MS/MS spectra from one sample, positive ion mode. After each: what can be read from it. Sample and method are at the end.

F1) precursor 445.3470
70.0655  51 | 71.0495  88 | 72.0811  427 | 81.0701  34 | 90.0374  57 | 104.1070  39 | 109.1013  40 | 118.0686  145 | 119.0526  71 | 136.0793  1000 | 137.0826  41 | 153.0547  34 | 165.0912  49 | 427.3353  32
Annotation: Fragments with one fitting formula: 72.0811 C4H10N+, 71.0495 C4H7O+, 70.0655 C4H8N+. Observed at 6.0 min.

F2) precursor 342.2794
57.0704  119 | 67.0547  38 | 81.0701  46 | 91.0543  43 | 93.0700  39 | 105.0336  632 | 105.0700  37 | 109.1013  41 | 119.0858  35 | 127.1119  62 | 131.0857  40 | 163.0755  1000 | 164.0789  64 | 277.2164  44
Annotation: Fragments with one fitting formula: 127.1119 C8H15O+, 57.0704 C4H9+. Observed at 6.1 min.

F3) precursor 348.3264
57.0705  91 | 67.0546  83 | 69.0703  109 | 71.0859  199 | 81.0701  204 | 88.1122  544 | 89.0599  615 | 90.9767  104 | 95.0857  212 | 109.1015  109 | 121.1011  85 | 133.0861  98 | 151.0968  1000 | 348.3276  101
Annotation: Tentative composition C23H42NO+. Some main peaks are unassigned, so the spectrum may be mixed. Observed at 6.7 min.

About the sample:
Organism or sample type: Mus musculus
Instrument: Q Exactive
Method: C18 positive mode DDA Q Exactive
Material: feces
Study: Maternal Infant Mouse Antibiotics
